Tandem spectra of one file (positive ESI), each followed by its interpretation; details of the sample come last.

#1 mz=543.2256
strong (>30%): 283.1078 284.1068
medium (5-30%): 358.0875 454.9420 229.9193 321.9237 363.0397 368.0604 [C19H11N3NaO4+] 443.0631 257.1452 433.9261 365.1400 398.1186 300.0714 [C16H11N3NaO2+] 350.0224 285.1366
Annotation: Composition C28H32N4NaO6+; not identified further. A better scan would help confirm this. Confidence 0.92. Elutes at 2.0 min.

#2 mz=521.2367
strong (>30%): 261.1241
medium (5-30%): 262.1238 [C18H16NO+] 454.9315 233.1307 [C18H17+] 171.0762 [C7H11N2O3+] 322.2333 501.9453 117.0583 175.9894 312.9828 299.0655 [C15H11N2O5+] 325.2217 453.9316 503.9706 499.1698 452.9966 234.1305 [C10H20NO5+] 319.9280 330.9701 519.2460 291.9460 136.0604 [C4H10NO4+] 463.0292
weak (<5%): 261.2137 263.1285 489.0327 378.9276 454.1723 261.0549 261.9597
Annotation: Composition C28H33N4O6+; not identified further. A better scan would help confirm this. Confidence 0.98. Elutes at 2.0 min.

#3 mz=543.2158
strong (>30%): 283.1041
medium (5-30%): 284.1068 284.1550 363.0882 [C21H15O6+] 301.1060 291.9431 284.0750 315.1152 285.0797 348.1450 331.1670 244.1310 344.1537 523.9400 281.1350
weak (<5%): 311.6884 424.4731
Annotation: Composition C28H32N4NaO6+; not identified further. A better scan would help confirm this. Confidence 0.96. Elutes at 2.0 min.

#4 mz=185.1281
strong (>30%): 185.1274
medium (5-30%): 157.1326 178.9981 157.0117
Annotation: Likely formula C9H16N2O2 ([M+H]+, ion C9H17N2O2+). Elutes at 2.1 min.

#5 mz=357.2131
strong (>30%): 228.1669 148.0609 [C5H10NO4+] 226.1184 [C10H16N3O3+] 197.1259 322.9123 227.1218 263.1403 [C14H19N2O3+ loss of C2H10N2O2]
medium (5-30%): 213.1246 261.1364 [C13H17N4O2+ loss of C3H12O3] 355.2884 227.0609 181.0934 [C4H13N4O4+] 183.1544 340.1968 339.2158 245.1203 287.1820 225.1226 [C11H17N2O3+] 211.1447 [C11H19N2O2+] 209.1032 [C9H13N4O2+] 255.0689 271.1400 310.1930 195.1162 321.2153
Annotation: Composition C16H29N4O5+; not identified further. A better scan would help confirm this. Confidence 0.92. Elutes at 2.3 min.

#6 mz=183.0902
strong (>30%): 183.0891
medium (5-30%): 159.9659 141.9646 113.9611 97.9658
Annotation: Reads as inorganic or metal-containing ion. A better scan would help confirm this. Confidence 0.78. Elutes at 2.6 min.

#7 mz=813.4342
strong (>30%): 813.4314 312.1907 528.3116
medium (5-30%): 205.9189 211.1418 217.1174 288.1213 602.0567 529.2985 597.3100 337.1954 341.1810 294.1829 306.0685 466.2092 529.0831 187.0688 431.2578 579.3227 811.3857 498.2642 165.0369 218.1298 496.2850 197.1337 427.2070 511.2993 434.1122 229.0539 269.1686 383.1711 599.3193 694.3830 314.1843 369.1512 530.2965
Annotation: Likely formula C36H60N8O13 ([M+H]+, ion C36H61N8O13+). A better scan would help confirm this. Confidence 0.74. Elutes at 2.6 min.

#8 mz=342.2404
strong (>30%): 229.1545 [C11H21N2O3+] 230.1617 221.1547 [C14H21O2+]
medium (5-30%): 211.1470 [C16H19+] 86.0962 [C5H12N+] 319.0462 322.0545 165.1382 [C10H17N2+] 337.0725 187.9509 313.1079 276.9963 319.1325 281.2423 319.1668 309.1602 208.1279 [C7H18N3O4+] 302.0908 231.2142 102.0533 [C4H8NO2+] 153.0840
Annotation: Likely formula C17H31N3O4 ([M+H]+, ion C17H32N3O4+). A better scan would help confirm this. Confidence 0.88. Elutes at 2.6 min.
Chance of each structure for C17H31N3O4 [M+H]+: diprotin A, CCC(C)C(N)C(=O)N1CCCC1C(=O)NC(C(=O)O)C(C)CC (0.32); Leu-Pro-Ile, CCC(C)C(NC(=O)C1CCCN1C(=O)C(N)CC(C)C)C(=O)O (0.04); Ile-Pro-Leu, CCC(C)C(N)C(=O)N1CCCC1C(=O)NC(CC(C)C)C(=O)O (0.03); none of these (0.61)

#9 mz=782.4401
strong (>30%): 555.3104 782.4431 [C35H60N9O11+ (precursor)]
medium (5-30%): 312.1869 423.2229 526.7514 248.1151 557.3340 537.3035 183.1518 683.3435 [C33H47N8O8+ loss of C2H13NO3] 695.3633 228.1301 381.2603 280.1720 540.2963 291.1311 342.1326 276.1672 513.0994 569.9688 409.2439 323.1342 324.9624 308.1931 220.1428 [C12H18N3O+] 366.2271 556.3452 470.1151 [C17H20N5O11+] 164.9228 309.1991 511.2857 518.7322 591.3600 354.0983 691.3845 656.2462
Annotation: [M+H]+ of C35H59N9O11; a weak lead is CCC(C)C(NC(=O)C(N)CC(N)=O)C(=O)N1CCCC1C(=O)N1CCCC1C(=O)NC(CC(C)C)C(=O)NC(C(=O)NC(CCC(N)=O)C(=O)O)C(C)O or something close to it. Class: Polypeptides. A better scan would help confirm this. Confidence 0.51. Elutes at 2.6 min.
Chance of each structure for C35H59N9O11 [M+H]+: CCC(C)C(NC(=O)C(N)CC(N)=O)C(=O)N1CCCC1C(=O)N1CCCC1C(=O)NC(CC(C)C)C(=O)NC(C(=O)NC(CCC(N)=O)C(=O)O)C(C)O (0.21); none of these (0.79)

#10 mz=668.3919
strong (>30%): 668.3991 [C31H54N7O9+ (precursor)] 556.3148
medium (5-30%): 183.1528 211.0598 308.2000 621.1475 409.2353 280.2089 537.2864 [C26H41N4O8+] 417.1536 290.1866 168.0253 555.2877 [C28H39N6O6+] 278.1554 493.9949 357.0381 203.1004 211.1402 [C6H19N4O4+] 248.1204 [C9H18N3O5+] 410.2515 421.0915 612.3358 [C27H46N7O9+ loss of C4H8] 184.1495 422.0820 182.0440 328.2225 665.3105 451.1973 [C23H31O9+] 665.3375 400.1808 582.2341 665.3965 623.3587 458.2591 362.7130
weak (<5%): 378.9776
Annotation: Ion formula probably C31H54N7O9+. A better scan would help confirm this. Confidence 0.67. Elutes at 2.7 min.
Chance of each structure for C31H53N7O9 [M+H]+: CCC(C)C(N)C(=O)N1CCCC1C(=O)N1CCCC1C(=O)NC(CC(C)C)C(=O)NC(C(=O)NC(CCC(N)=O)C(=O)O)C(C)O (0.24); none of these (0.76)

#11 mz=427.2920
strong (>30%): 215.1396 [C10H19N2O3+]
medium (5-30%): 213.1594 [C11H21N2O2+] 345.0582 198.1288 [C14H16N+] 425.2681 329.1498 316.1492 181.0829 [C5H13N2O5+] 216.1321 [C9H18N3O3+] 308.1939 [C16H26N3O3+] 234.9563 345.1667 414.1985
weak (<5%): 212.1008
Annotation: Likely formula C21H38N4O5 ([M+H]+, ion C21H39N4O5+). Class: Polypeptides. A better scan would help confirm this. Confidence 0.92. Elutes at 2.7 min.
Chance of each structure for C21H38N4O5 [M+H]+: CC(C)CC(NC(=O)C(N)C(C)C)C(=O)N1CCCC1C(=O)NC(C(=O)O)C(C)C (0.08); CCC(C)C(NC(=O)C(N)C(C)C)C(=O)N1CCCC1C(=O)NC(C(=O)O)C(C)C (in silico) (0.04); CC(C)CC(N)C(=O)NC(C(=O)N1CCCC1C(=O)NC(C(=O)O)C(C)C)C(C)C (in silico) (0.04); none of these (0.84)

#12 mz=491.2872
strong (>30%): 229.1549 [C11H21N2O3+]
medium (5-30%): 245.1247 491.2928 263.1420 [C19H19O+] 118.0618 110.0711 [C5H8N3+] 230.1569 231.1592 136.0752 [C8H10NO+] 235.1442 [C13H19N2O2+]
weak (<5%): 245.0917 [C13H13N2O3+] 244.0385 425.2482 375.1590 148.0844 407.1327 456.1916 238.0842 415.2220 335.0319 465.9333 185.1236 200.1456 439.2520 225.1689 411.1762 476.5423 475.9542 360.1927 390.9718
Annotation: [M+H]+ of C25H38N4O6; a weak lead is tyrosyl-l-valyl-l-prolyl-l-leucine, CC(C)CC(NC(=O)C1CCCN1C(=O)C(NC(=O)C(N)Cc1ccc(O)cc1)C(C)C)C(=O)O or something close to it. Confidence 0.50. Elutes at 2.8 min.
Chance of each structure for C25H38N4O6 [M+H]+: tyrosyl-l-valyl-l-prolyl-l-leucine, CC(C)CC(NC(=O)C1CCCN1C(=O)C(NC(=O)C(N)Cc1ccc(O)cc1)C(C)C)C(=O)O (0.28); CCC(C)C(NC(=O)C1CCCN1C(=O)C(NC(=O)C(N)Cc1ccc(O)cc1)C(C)C)C(=O)O (in silico) (0.07); none of these (0.65)

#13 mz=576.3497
strong (>30%): 576.3517 [C28H46N7O6+ (precursor)] 211.1470 [C16H19+]
medium (5-30%): 326.2086 116.0682 252.1535 229.1549 [C11H21N2O3+] 251.1432 327.2018 347.0861 267.9663 540.2437 110.0717 [C5H8N3+] 301.0854 138.0654 [C6H8N3O+] 183.1555 457.1013 133.0651 [C9H9O+] 213.0496 223.1607 236.0693 349.0994 215.1625 212.1448 330.1968 390.1813 462.2548 282.8763 244.1241 [C5H18N5O6+] 574.2936 320.1089 461.2842 324.2318 347.0543 464.1494 212.0751 573.2811
Annotation: Likely formula C28H45N7O6 ([M+H]+, ion C28H46N7O6+). Class: Polypeptides. A better scan would help confirm this. Confidence 0.93. Elutes at 2.8 min.
Chance of each structure for C28H45N7O6 [M+H]+: CC(C)CC(NC(=O)C1CCCN1C(=O)C(CC(C)C)NC(=O)C(N)Cc1cnc[nH]1)C(=O)N1CCCC1C(=O)O (0.30); CCC(C)C(NC(=O)C1CCCN1C(=O)C(NC(=O)C(N)Cc1cnc[nH]1)C(C)CC)C(=O)N1CCCC1C(=O)O (in silico) (0.03); CCC(C)C(NC(=O)C(N)Cc1cnc[nH]1)C(=O)N1CCCC1C(=O)NC(CC(C)C)C(=O)N1CCCC1C(=O)O (in silico) (0.03); none of these (0.64)

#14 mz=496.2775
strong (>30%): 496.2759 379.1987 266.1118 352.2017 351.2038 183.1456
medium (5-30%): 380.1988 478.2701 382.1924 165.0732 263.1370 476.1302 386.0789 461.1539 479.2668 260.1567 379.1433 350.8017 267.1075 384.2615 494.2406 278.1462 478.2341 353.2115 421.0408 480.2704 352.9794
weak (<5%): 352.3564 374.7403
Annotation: Precursor loses H2O to 478.2701. Tentative formulas, best first: C28H38N3O5+ 0.19. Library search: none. Elutes at 2.8 min.

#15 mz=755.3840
strong (>30%): 229.1516 440.2534 212.1033 [C9H14N3O3+] 167.0841 [C13H11+]
medium (5-30%): 309.1377 203.0671 244.1286 375.1603 184.1072 [C8H14N3O2+] 441.2499 195.0693 510.3329 527.2385 226.1204 259.1150 312.1230 281.0845 380.2265 550.1880 [C26H32NO12+] 317.1127 199.1159 264.1194 394.2418 231.1593 472.2399 268.1066 [C15H14N3O2+] 291.1294 453.0496 635.9515 183.0994 219.1114 270.1563 544.2160 [C23H34N3O12+] 379.1978 381.1617 624.3015
Annotation: Likely formula C33H54N8O12 ([M+H]+, ion C33H55N8O12+). A better scan would help confirm this. Confidence 0.79. Elutes at 2.8 min.

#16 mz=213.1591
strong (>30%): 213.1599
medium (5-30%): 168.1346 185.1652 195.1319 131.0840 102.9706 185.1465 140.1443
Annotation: Ion formula probably C11H21N2O2+. Elutes at 2.9 min.

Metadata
Sample origin: Staphylococcus aureus
MS platform: maXis
Sample metadata: extract: ethyl acetate/methanol 50/50, SPE Oasis HLB; clinical group: atopic dermatitis; material: bacterial isolate extract
Study: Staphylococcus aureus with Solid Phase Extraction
